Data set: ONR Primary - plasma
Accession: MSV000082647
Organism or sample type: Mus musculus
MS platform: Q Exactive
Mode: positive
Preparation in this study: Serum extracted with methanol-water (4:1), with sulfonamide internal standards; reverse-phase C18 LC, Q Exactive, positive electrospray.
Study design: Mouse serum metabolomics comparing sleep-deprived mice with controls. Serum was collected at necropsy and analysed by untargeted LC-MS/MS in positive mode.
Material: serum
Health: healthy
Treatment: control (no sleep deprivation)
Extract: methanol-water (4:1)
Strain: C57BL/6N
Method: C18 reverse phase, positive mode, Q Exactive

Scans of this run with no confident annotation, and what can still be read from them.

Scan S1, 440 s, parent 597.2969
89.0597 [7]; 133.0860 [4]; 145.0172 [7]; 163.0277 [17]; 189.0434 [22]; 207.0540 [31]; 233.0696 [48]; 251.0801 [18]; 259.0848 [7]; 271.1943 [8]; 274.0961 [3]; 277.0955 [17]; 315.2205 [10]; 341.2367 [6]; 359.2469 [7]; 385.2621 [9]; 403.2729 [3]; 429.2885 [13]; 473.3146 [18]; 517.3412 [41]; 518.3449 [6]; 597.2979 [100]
Losses from the precursor: SO3 to 517.3412. Small ions: 89.0597 C4H9O2+. No formula scored well. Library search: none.

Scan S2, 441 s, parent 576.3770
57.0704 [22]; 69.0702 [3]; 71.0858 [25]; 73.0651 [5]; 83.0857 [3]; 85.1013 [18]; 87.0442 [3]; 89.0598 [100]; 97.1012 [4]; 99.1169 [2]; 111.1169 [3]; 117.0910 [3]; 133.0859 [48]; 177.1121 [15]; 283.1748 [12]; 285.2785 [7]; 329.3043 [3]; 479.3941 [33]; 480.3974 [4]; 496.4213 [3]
Tentatively CCCCCCCCCCCCCCOCCOCCOCCOCCOCCOCCOS(=O)(=O)O or a related isomer (C26H54O10S, [M+NH4]+). (p = 0.58).
Peaks:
m/z 479.3941 C26H55O7+ (H3NO3S lost)
m/z 285.2785 C18H37O2+
m/z 283.1748 C12H27O7+
m/z 177.1121 C8H17O4+
m/z 97.1012 C7H13+
m/z 89.0598 C4H9O2+
m/z 85.1013 C6H13+
m/z 73.0651 C4H9O+
m/z 71.0858 C5H11+
m/z 57.0704 C4H9+
Structure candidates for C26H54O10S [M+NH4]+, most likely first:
CCCCCCCCCCCCCCOCCOCCOCCOCCOCCOCCOS(=O)(=O)O 0.58
not listed 0.42

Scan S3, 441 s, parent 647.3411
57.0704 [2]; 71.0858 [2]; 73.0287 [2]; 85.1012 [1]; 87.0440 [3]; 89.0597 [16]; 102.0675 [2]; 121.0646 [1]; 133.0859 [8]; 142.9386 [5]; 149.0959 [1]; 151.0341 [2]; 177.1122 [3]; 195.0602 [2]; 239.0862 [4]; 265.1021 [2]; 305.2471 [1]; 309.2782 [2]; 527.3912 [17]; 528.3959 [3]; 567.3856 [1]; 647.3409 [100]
Small ions: 149.0959 C10H13O+, 121.0646 C8H9O+, 89.0597 C4H9O2+, 87.0440 C4H7O2+, 85.1012 C6H13+, 73.0287 C3H5O2+, 71.0858 C5H11+, 57.0704 C4H9+. Commonly read as 89.0597 (polyethylene glycol unit), though other structures fit. No formula scored well. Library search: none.

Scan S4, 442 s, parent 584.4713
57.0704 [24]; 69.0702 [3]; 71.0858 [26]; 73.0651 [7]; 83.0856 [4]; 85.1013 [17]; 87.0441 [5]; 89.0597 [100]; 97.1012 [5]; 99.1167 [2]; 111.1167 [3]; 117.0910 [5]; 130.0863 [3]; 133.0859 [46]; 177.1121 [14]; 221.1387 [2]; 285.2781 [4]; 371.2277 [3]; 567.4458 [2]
Tentatively CCCCCCCCCCCCCCOCCOCCOCCOCCOCCOCCOCCOCCO or a related isomer (C30H62O9, [M+NH4]+). (p = 0.60).
Peaks:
m/z 177.1121 C8H17O4+
m/z 117.0910 C6H13O2+
m/z 97.1012 C7H13+
m/z 89.0597 C4H9O2+
m/z 87.0441 C4H7O2+
m/z 85.1013 C6H13+
m/z 73.0651 C4H9O+
m/z 71.0858 C5H11+
m/z 57.0704 C4H9+
Structure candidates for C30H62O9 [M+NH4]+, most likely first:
CCCCCCCCCCCCCCOCCOCCOCCOCCOCCOCCOCCOCCO 0.60
not listed 0.40

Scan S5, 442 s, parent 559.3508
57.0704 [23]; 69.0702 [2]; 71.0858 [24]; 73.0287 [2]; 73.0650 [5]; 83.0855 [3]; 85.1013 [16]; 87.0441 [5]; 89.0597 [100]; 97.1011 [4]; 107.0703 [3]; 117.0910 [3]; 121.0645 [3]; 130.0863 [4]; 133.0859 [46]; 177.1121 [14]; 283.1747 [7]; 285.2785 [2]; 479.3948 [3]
Tentatively CCCCCCCCCCCCCCOCCOCCOCCOCCOCCOCCOS(=O)(=O)O or a related isomer (C26H54O10S, [M+H]+). (p = 0.51).
Peaks:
m/z 283.1747 C12H27O7+
m/z 177.1121 C8H17O4+
m/z 97.1011 C7H13+
m/z 89.0597 C4H9O2+
m/z 87.0441 C4H7O2+
m/z 85.1013 C6H13+
m/z 73.0650 C4H9O+
m/z 71.0858 C5H11+
m/z 57.0704 C4H9+
Structure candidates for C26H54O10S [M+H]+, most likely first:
CCCCCCCCCCCCCCOCCOCCOCCOCCOCCOCCOS(=O)(=O)O 0.51
not listed 0.49

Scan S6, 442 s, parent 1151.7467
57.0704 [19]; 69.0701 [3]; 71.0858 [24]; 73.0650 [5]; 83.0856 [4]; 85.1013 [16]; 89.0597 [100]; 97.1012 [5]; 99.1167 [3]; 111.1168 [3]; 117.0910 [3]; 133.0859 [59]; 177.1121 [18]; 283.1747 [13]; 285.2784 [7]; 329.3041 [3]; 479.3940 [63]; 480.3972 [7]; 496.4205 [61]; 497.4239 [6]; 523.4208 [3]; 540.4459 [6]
Small ions: 97.1012 C7H13+, 89.0597 C4H9O2+, 85.1013 C6H13+, 71.0858 C5H11+, 57.0704 C4H9+. Commonly read as 89.0597 (polyethylene glycol unit), though other structures fit. No formula scored well. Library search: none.

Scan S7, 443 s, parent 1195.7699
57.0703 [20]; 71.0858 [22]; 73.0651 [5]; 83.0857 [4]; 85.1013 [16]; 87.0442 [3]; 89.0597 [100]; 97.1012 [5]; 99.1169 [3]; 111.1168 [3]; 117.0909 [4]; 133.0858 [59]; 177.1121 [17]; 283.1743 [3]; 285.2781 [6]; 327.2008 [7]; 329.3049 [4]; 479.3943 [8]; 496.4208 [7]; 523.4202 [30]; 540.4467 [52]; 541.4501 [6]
Small ions: 97.1012 C7H13+, 89.0597 C4H9O2+, 85.1013 C6H13+, 73.0651 C4H9O+, 71.0858 C5H11+, 57.0703 C4H9+. Commonly read as 89.0597 (polyethylene glycol unit), though other structures fit. No formula scored well. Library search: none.

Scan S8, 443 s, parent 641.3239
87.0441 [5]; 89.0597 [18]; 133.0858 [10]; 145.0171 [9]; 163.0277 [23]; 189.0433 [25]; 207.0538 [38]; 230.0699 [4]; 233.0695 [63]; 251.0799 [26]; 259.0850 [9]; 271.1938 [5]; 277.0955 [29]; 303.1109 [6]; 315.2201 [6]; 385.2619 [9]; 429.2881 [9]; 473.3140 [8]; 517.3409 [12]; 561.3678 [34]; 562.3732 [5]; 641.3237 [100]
Losses from the precursor: SO3 to 561.3678. Small ions: 89.0597 C4H9O2+, 87.0441 C4H7O2+. Commonly read as 89.0597 (polyethylene glycol unit), though other structures fit. No formula scored well. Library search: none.

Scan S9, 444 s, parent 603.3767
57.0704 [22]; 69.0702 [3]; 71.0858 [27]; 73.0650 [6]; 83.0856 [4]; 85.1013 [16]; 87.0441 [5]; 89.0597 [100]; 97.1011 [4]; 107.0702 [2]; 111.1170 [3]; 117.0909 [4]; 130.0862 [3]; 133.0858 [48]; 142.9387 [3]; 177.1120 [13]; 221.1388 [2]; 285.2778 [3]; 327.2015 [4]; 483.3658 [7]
Tentatively CCCCCCCCCCCCCCOCCOCCOCCOCCOCCOCCOCCOS(=O)(=O)O or a related isomer (C28H58O11S, [M+H]+). (p = 0.52).
Peaks:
m/z 177.1120 C8H17O4+
m/z 97.1011 C7H13+
m/z 89.0597 C4H9O2+
m/z 87.0441 C4H7O2+
m/z 85.1013 C6H13+
m/z 73.0650 C4H9O+
m/z 71.0858 C5H11+
m/z 57.0704 C4H9+
Structure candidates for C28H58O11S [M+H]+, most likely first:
CCCCCCCCCCCCCCOCCOCCOCCOCCOCCOCCOCCOS(=O)(=O)O 0.52
not listed 0.48

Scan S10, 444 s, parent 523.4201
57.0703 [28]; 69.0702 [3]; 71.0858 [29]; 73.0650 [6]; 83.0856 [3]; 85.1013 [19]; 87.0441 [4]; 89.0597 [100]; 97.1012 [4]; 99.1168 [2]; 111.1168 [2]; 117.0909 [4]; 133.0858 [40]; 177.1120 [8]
Tentatively CCCCCCCCCCCCCCOCCOCCOCCOCCOCCOCCOCCO or a related isomer (C28H58O8, [M+H]+). Likely class: Organooxygen compounds. (p = 0.52).
Peaks:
m/z 97.1012 C7H13+
m/z 85.1013 C6H13+
m/z 73.0650 C4H9O+
m/z 71.0858 C5H11+
m/z 57.0703 C4H9+
Structure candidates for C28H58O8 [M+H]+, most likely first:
CCCCCCCCCCCCCCOCCOCCOCCOCCOCCOCCOCCO 0.30
CCCCCCCCCCCC(C)COCCOCCOCCOCCOCCOCCOCCO (in silico) 0.03
not listed 0.67

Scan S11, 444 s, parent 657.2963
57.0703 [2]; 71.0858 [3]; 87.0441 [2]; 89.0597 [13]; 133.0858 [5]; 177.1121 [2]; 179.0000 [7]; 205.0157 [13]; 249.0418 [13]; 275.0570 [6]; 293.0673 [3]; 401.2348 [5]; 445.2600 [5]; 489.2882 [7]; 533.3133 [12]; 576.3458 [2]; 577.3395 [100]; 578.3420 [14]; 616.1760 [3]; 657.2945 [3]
Losses from the precursor: SO3 to 577.3395. Small ions: 89.0597 C4H9O2+. No formula scored well. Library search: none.

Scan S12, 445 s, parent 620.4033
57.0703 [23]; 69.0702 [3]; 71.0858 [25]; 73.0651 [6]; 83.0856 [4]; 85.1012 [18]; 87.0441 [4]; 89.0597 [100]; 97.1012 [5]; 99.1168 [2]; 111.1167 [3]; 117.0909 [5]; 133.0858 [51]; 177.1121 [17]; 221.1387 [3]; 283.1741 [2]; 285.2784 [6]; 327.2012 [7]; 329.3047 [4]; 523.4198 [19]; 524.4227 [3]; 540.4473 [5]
[M+NH4]+ of C28H58O11S; probably CCCCCCCCCCCCCCOCCOCCOCCOCCOCCOCCOCCOS(=O)(=O)O or a near isomer. (p = 0.70).
Peaks:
m/z 523.4198 C28H59O8+ (H3NO3S lost)
m/z 329.3047 C20H41O3+
m/z 327.2012 C14H31O8+
m/z 285.2784 C18H37O2+
m/z 177.1121 C8H17O4+
m/z 117.0909 C6H13O2+
m/z 97.1012 C7H13+
m/z 89.0597 C4H9O2+
m/z 85.1012 C6H13+
m/z 73.0651 C4H9O+
m/z 71.0858 C5H11+
m/z 57.0703 C4H9+
Structure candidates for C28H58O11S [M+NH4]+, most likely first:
CCCCCCCCCCCCCCOCCOCCOCCOCCOCCOCCOCCOS(=O)(=O)O 0.70
not listed 0.30

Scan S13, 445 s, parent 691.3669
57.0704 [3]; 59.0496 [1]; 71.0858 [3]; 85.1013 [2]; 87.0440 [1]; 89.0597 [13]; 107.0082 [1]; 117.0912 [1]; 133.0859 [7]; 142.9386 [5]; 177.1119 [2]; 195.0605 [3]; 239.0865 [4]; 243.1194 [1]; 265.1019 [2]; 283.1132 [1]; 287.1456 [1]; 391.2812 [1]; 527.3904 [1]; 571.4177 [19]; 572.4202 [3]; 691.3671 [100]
Small ions: 117.0912 C6H13O2+, 89.0597 C4H9O2+, 87.0440 C4H7O2+, 85.1013 C6H13+, 71.0858 C5H11+, 59.0496 C3H7O+, 57.0704 C4H9+. Commonly read as 89.0597 (polyethylene glycol unit), though other structures fit. No formula scored well. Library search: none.

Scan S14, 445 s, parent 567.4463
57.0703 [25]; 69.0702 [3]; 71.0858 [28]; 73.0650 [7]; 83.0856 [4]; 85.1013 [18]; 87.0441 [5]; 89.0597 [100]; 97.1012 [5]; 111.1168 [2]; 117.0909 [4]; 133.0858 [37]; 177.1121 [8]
Tentatively CCCCCCCCCCCCCCOCCOCCOCCOCCOCCOCCOCCOCCO or a related isomer (C30H62O9, [M+H]+). (p = 0.52).
Peaks:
m/z 177.1121 C8H17O4+
m/z 117.0909 C6H13O2+
m/z 97.1012 C7H13+
m/z 89.0597 C4H9O2+
m/z 87.0441 C4H7O2+
m/z 85.1013 C6H13+
m/z 73.0650 C4H9O+
m/z 71.0858 C5H11+
m/z 57.0703 C4H9+
Structure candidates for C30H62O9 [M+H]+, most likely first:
CCCCCCCCCCCCCCOCCOCCOCCOCCOCCOCCOCCOCCO 0.52
not listed 0.48

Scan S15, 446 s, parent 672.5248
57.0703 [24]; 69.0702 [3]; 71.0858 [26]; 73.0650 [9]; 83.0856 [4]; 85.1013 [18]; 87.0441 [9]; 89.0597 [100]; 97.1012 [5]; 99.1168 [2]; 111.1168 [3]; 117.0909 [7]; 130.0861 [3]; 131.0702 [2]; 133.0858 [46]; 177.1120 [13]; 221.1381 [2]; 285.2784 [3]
Tentatively CCCCCCCCCCCCCCOCCOCCOCCOCCOCCOCCOCCOCCOCCOCCO or a related isomer (C34H70O11, [M+NH4]+). Likely class: Organooxygen compounds. (p = 0.60).
Peaks:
m/z 177.1120 C8H17O4+
m/z 117.0909 C6H13O2+
m/z 97.1012 C7H13+
m/z 89.0597 C4H9O2+
m/z 87.0441 C4H7O2+
m/z 85.1013 C6H13+
m/z 83.0856 C6H11+
m/z 73.0650 C4H9O+
m/z 71.0858 C5H11+
m/z 57.0703 C4H9+
Structure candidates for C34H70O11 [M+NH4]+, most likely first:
CCCCCCCCCCCCCCOCCOCCOCCOCCOCCOCCOCCOCCOCCOCCO 0.60
not listed 0.40

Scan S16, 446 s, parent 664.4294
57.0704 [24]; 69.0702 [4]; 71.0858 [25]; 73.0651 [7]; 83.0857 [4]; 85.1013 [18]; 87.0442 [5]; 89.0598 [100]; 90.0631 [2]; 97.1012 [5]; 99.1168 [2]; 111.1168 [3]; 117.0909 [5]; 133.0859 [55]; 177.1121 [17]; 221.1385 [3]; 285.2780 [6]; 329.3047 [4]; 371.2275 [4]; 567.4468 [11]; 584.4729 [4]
Best ion formula, uncertain: C30H66NO12S+. (p = 0.50).
Peaks:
m/z 567.4468 C30H63O9+ (H3NO3S lost)
m/z 371.2275 C16H35O9+
m/z 285.2780 C18H37O2+
m/z 177.1121 C8H17O4+
m/z 117.0909 C6H13O2+
m/z 97.1012 C7H13+
m/z 89.0598 C4H9O2+
m/z 87.0442 C4H7O2+
m/z 85.1013 C6H13+
m/z 73.0651 C4H9O+
m/z 71.0858 C5H11+
m/z 57.0704 C4H9+
Structure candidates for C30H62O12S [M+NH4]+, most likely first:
CCCCCCCCCCCCCCOCCOCCOCCOCCOCCOCCOCCOCCOS(=O)(=O)O 0.45
not listed 0.55

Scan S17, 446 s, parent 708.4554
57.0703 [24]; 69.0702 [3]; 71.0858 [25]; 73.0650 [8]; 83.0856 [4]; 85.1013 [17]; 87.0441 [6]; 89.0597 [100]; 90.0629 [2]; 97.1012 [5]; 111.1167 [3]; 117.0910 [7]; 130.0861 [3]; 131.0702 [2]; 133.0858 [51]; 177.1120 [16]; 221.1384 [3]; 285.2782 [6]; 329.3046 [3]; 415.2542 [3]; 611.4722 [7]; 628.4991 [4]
Tentatively CCCCCCCCCCCCCCOCCOCCOCCOCCOCCOCCOCCOCCOCCOS(=O)(=O)O or a related isomer (C32H66O13S, [M+NH4]+). Likely class: Organic sulfuric acids and derivatives. (p = 0.53).
Peaks:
m/z 611.4722 C32H67O10+ (H3NO3S lost)
m/z 285.2782 C18H37O2+
m/z 177.1120 C8H17O4+
m/z 117.0910 C6H13O2+
m/z 97.1012 C7H13+
m/z 89.0597 C4H9O2+
m/z 87.0441 C4H7O2+
m/z 85.1013 C6H13+
m/z 83.0856 C6H11+
m/z 73.0650 C4H9O+
m/z 71.0858 C5H11+
m/z 57.0703 C4H9+
Structure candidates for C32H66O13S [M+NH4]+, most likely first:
CCCCCCCCCCCCCCOCCOCCOCCOCCOCCOCCOCCOCCOCCOS(=O)(=O)O 0.53
not listed 0.47

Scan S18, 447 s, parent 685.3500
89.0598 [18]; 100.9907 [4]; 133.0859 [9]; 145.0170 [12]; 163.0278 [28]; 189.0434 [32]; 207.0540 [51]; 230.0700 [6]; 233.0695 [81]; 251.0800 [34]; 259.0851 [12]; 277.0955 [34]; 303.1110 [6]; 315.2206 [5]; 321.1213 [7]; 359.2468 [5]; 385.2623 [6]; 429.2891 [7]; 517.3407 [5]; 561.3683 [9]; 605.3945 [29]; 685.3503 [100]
Losses from the precursor: SO3 to 605.3945. Small ions: 89.0598 C4H9O2+. Commonly read as 89.0598 (polyethylene glycol unit), though other structures fit. No formula scored well. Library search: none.

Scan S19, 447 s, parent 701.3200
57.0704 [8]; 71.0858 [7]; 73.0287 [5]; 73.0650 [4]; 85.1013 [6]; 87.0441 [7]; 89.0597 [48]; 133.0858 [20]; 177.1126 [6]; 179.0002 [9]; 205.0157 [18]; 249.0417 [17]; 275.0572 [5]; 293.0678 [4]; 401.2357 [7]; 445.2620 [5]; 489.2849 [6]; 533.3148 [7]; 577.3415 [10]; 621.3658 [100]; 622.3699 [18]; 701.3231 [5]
Losses from the precursor: SO3 to 621.3658. Small ions: 89.0597 C4H9O2+, 87.0441 C4H7O2+, 85.1013 C6H13+, 71.0858 C5H11+, 57.0704 C4H9+. Commonly read as 89.0597 (polyethylene glycol unit), though other structures fit. No formula scored well. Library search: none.

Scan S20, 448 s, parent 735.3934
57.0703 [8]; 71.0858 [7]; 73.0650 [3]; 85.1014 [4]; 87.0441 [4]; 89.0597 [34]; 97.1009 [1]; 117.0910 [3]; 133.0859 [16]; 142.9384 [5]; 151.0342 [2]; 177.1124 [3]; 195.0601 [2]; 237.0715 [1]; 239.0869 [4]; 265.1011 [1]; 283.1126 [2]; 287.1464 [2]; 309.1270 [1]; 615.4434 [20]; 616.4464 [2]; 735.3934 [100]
Small ions: 117.0910 C6H13O2+, 89.0597 C4H9O2+, 87.0441 C4H7O2+, 85.1014 C6H13+, 73.0650 C4H9O+, 71.0858 C5H11+, 57.0703 C4H9+. Commonly read as 89.0597 (polyethylene glycol unit), though other structures fit. No formula scored well. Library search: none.

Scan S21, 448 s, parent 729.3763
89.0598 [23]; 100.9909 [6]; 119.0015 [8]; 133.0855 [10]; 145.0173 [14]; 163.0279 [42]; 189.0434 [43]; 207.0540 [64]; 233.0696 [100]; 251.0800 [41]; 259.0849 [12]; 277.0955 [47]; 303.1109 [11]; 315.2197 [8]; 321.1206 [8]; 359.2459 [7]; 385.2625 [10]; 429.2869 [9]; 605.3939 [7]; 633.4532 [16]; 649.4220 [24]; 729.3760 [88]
Losses from the precursor: SO3 to 649.4220. Small ions: 89.0598 C4H9O2+. Commonly read as 89.0598 (polyethylene glycol unit), though other structures fit. No formula scored well. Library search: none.

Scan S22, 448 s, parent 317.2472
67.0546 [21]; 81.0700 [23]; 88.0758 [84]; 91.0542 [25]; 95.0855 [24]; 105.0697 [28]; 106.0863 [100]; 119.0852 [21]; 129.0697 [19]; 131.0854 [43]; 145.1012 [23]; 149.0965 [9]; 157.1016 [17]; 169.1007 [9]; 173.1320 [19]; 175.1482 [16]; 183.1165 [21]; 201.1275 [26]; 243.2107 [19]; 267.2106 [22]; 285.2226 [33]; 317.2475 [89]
The ion is C21H33O2+. (p = 0.99).
Peaks:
m/z 317.2475 C21H33O2+ (precursor)
m/z 267.2106 C20H27+ (CH6O2 lost)
m/z 243.2107 C18H27+ (C3H6O2 lost)
m/z 201.1275 C14H17O+ (C7H16O lost)
m/z 175.1482 C13H19+ (C8H14O2 lost)
m/z 173.1320 C13H17+ (C8H16O2 lost)
m/z 169.1007 C13H13+ (C8H20O2 lost)
m/z 157.1016 C12H13+ (C9H20O2 lost)
m/z 149.0965 C10H13O+ (C11H20O lost)
m/z 145.1012 C11H13+ (C10H20O2 lost)
m/z 131.0854 C10H11+ (C11H22O2 lost)
m/z 129.0697 C10H9+ (C11H24O2 lost)
m/z 119.0852 C9H11+ (C12H22O2 lost)
m/z 105.0697 C8H9+
m/z 95.0855 C7H11+
m/z 91.0542 C7H7+
m/z 81.0700 C6H9+
m/z 67.0546 C5H7+
